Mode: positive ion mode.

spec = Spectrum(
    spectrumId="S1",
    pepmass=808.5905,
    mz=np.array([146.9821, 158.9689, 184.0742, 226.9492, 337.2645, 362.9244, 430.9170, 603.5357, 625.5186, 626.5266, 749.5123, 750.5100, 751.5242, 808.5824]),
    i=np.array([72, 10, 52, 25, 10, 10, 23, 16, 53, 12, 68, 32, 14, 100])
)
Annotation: Main product ions: 750.5100 C42H73NO8P+, 749.5123 C43H74O8P+, 146.9821 C4H4O4P+. A weak lead: PC 38:5, C46H82NO8P, [M+H]+. Confidence 0.58. Eluted at 47.0 min.

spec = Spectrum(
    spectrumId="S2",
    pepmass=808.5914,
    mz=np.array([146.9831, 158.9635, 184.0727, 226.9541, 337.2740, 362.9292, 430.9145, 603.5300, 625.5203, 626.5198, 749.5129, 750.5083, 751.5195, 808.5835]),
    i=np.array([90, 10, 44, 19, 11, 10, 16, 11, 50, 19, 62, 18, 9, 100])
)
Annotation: Main product ions: 750.5083 C40H74NNaO8P+, 749.5129 C41H75NaO8P+. Best ion formula, uncertain: C44H84NNaO8P+. Confidence 0.59. Eluted at 46.7 min.

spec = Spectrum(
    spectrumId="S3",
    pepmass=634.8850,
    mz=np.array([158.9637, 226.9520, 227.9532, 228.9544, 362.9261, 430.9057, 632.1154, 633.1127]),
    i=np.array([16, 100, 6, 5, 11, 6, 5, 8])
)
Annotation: Reads as inorganic or metal-containing ion. Confidence 0.80. Eluted at 47.0 min.

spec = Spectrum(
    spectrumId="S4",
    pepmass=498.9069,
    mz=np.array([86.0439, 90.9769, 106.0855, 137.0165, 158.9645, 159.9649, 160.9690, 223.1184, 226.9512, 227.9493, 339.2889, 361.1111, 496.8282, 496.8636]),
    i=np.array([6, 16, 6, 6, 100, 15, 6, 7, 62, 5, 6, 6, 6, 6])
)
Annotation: Reads as inorganic or metal-containing ion. Confidence 0.80. Eluted at 46.9 min.

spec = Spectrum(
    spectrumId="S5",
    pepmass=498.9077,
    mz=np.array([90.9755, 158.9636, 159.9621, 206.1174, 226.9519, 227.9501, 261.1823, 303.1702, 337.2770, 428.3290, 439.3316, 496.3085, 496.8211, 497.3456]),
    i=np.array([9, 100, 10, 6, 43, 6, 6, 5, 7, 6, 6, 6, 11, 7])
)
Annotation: Reads as inorganic or metal-containing ion. Confidence 0.80. Eluted at 46.8 min.

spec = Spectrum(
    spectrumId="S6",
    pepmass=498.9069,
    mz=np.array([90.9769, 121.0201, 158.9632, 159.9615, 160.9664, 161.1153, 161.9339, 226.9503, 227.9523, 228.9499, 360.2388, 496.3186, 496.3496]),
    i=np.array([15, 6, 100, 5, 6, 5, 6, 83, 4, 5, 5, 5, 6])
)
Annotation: Reads as inorganic or metal-containing ion. Confidence 0.80. Eluted at 47.0 min.

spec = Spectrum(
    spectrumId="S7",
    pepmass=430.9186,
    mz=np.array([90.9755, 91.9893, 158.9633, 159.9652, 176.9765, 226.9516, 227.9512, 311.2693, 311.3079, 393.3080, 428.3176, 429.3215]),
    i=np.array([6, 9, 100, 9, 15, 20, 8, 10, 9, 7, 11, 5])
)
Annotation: Reads as inorganic or metal-containing ion. Confidence 0.80. Eluted at 47.0 min.

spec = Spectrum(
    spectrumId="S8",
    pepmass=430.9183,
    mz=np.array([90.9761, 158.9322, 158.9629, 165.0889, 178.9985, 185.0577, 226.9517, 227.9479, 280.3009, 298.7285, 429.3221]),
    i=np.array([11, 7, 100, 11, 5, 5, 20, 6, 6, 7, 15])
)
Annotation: Reads as inorganic or metal-containing ion. Confidence 0.80. Eluted at 46.9 min.

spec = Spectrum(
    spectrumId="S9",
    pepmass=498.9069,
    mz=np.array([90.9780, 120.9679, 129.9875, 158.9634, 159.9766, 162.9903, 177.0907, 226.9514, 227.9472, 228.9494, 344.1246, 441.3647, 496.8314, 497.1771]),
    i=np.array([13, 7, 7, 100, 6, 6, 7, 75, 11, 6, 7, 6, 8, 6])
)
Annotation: Reads as inorganic or metal-containing ion. Confidence 0.80. Eluted at 46.8 min.

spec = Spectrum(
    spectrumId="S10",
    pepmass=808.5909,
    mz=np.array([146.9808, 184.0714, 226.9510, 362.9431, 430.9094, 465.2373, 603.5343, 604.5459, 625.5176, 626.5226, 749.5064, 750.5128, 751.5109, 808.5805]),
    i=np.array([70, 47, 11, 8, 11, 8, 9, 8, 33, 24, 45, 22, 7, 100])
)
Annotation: Fragment formulas: 749.5064 C43H74O8P+, 603.5343 C39H71O4+, 465.2373 C25H38O6P+, 184.0714 C5H15NO4P+. Best ion formula, uncertain: C46H83NO8P+. Likely class: Glycerophospholipids. Confidence 0.58. Eluted at 46.7 min.

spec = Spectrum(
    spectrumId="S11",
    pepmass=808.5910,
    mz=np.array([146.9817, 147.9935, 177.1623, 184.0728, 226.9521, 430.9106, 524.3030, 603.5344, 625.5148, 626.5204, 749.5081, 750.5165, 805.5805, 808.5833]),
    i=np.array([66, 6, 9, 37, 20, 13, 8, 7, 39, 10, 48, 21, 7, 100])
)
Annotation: Fragment formulas: 749.5081 C43H74O8P+, 184.0728 C5H15NO4P+, 177.1623 C13H21+. Best ion formula, uncertain: C46H83NO8P+. Confidence 0.58. Eluted at 46.7 min.

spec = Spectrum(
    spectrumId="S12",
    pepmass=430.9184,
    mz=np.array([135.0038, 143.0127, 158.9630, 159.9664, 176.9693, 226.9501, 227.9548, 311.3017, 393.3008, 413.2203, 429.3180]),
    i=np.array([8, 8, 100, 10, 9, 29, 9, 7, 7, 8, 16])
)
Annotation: Reads as inorganic or metal-containing ion. Confidence 0.80. Eluted at 47.1 min.

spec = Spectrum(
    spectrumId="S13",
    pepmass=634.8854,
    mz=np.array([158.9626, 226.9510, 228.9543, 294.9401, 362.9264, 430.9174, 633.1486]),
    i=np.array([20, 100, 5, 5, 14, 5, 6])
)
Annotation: Reads as inorganic or metal-containing ion. Confidence 0.80. Eluted at 46.8 min.

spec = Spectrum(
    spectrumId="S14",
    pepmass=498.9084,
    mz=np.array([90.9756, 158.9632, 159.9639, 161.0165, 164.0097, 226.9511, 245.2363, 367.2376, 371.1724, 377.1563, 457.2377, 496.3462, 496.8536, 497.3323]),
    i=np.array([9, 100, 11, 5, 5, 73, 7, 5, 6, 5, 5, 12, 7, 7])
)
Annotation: Reads as inorganic or metal-containing ion. This scan alone may not settle the call. Confidence 0.53. Eluted at 47.1 min.

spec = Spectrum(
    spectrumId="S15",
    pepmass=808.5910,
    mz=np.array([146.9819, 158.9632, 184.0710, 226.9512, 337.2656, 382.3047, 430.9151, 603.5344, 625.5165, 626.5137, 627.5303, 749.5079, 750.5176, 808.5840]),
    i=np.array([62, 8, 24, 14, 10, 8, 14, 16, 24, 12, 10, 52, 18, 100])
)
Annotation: A weak lead: PC 38:5, C46H82NO8P, [M+H]+. This scan alone may not settle the call. Confidence 0.67. Eluted at 46.6 min.

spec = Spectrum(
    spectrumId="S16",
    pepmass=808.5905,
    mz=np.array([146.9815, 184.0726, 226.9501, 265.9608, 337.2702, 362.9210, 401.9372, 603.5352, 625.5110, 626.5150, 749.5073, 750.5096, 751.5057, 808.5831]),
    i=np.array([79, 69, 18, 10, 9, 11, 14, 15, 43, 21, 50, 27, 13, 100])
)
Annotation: Best ion formula, uncertain: C46H83NO8P+. This scan alone may not settle the call. Confidence 0.67. Eluted at 46.8 min.

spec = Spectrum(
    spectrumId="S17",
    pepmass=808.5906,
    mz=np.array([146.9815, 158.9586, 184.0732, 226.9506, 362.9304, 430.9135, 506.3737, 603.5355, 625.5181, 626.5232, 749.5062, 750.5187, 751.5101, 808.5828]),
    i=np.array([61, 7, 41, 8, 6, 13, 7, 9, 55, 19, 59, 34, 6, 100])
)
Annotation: Best ion formula, uncertain: C46H83NO8P+. This scan alone may not settle the call. Confidence 0.73. Eluted at 46.6 min.

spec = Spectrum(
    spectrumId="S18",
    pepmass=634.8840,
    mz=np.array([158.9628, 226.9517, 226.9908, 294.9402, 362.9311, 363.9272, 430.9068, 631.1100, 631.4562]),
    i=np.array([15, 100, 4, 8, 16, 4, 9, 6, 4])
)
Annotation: Reads as inorganic or metal-containing ion. Confidence 0.80. Eluted at 47.1 min.

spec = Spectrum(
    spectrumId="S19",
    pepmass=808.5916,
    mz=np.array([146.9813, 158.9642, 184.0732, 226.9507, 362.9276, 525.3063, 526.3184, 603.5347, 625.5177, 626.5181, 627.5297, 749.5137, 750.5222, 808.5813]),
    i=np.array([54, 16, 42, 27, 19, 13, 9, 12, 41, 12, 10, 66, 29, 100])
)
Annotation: Peaks explained: 749.5137 C43H74O8P+, 603.5347 C39H71O4+. A weak lead: PC 38:5, C46H82NO8P, [M+H]+. Confidence 0.58. Eluted at 47.1 min.

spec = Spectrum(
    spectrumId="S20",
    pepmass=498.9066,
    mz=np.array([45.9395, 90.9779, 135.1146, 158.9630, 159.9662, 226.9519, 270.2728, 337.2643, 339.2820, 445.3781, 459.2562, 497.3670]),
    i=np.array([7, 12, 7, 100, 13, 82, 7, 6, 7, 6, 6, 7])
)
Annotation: Reads as inorganic or metal-containing ion. Confidence 0.80. Eluted at 46.9 min.

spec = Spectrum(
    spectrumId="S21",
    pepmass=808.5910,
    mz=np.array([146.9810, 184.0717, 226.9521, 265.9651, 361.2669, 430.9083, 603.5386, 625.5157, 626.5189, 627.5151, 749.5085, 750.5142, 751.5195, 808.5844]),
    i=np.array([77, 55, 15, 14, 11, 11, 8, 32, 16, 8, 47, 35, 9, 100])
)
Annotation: Peaks explained: 749.5085 C43H74O8P+, 184.0717 C5H15NO4P+. Best ion formula, uncertain: C46H83NO8P+. Confidence 0.75. Eluted at 46.7 min.

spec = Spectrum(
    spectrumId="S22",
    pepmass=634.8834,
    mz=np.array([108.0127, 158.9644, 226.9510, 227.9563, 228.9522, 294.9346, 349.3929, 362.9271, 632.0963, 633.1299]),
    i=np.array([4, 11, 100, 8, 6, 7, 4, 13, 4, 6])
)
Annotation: Reads as inorganic or metal-containing ion. This scan alone may not settle the call. Confidence 0.70. Eluted at 46.8 min.

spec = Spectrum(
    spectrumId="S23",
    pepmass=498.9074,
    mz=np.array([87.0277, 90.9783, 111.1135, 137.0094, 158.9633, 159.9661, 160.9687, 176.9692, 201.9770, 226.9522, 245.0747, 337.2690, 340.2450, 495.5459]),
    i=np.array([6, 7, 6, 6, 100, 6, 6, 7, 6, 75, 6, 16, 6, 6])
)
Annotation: Reads as inorganic or metal-containing ion. Confidence 0.80. Eluted at 46.8 min.

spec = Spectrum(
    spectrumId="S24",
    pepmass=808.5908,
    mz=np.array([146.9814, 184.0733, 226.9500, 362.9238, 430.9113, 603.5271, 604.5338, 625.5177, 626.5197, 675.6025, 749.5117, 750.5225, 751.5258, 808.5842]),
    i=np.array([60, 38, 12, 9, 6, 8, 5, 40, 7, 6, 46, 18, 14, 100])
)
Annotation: Best ion formula, uncertain: C46H83NO8P+. This scan alone may not settle the call. Confidence 0.70. Eluted at 46.8 min.

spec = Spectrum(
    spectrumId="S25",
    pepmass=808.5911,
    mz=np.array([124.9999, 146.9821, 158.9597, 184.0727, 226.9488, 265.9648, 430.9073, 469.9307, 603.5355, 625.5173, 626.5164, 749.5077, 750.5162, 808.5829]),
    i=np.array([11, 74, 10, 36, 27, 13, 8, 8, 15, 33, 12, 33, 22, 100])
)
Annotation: Fragments: 749.5077 C43H74O8P+, 603.5355 C39H71O4+, 184.0727 C5H15NO4P+, 146.9821 C4H4O4P+. A weak lead: PC 38:5, C46H82NO8P, [M+H]+. Confidence 0.65. Eluted at 46.9 min.

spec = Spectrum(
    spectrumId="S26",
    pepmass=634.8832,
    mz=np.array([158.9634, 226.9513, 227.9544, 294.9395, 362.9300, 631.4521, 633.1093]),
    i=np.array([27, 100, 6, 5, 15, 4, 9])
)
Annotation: Reads as inorganic or metal-containing ion. Confidence 0.80. Eluted at 47.0 min.

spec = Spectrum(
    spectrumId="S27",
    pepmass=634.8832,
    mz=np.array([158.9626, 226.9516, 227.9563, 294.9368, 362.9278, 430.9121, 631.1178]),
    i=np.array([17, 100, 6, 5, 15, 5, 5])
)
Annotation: Reads as inorganic or metal-containing ion. Confidence 0.80. Eluted at 47.1 min.

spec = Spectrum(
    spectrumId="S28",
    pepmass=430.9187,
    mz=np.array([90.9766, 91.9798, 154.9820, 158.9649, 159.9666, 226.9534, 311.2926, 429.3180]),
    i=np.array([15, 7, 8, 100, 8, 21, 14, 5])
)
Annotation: Reads as inorganic or metal-containing ion. Confidence 0.80. Eluted at 47.0 min.

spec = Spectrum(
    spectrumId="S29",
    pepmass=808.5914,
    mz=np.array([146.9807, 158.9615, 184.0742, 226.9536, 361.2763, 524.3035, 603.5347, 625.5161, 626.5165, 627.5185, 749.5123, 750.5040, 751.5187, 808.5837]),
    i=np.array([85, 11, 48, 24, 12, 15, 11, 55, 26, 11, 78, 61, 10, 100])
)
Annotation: Best ion formula, uncertain: C46H83NO8P+. This scan alone may not settle the call. Confidence 0.70. Eluted at 46.6 min.

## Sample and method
Organism or sample type: Homo sapiens
Acquired on: maXis
Sample metadata: method: maXis instrument, HPLC; material: sputum; clinical group: cystic fibrosis
Data set: CF sputum HPLC CF v non-CF maxis
Accession: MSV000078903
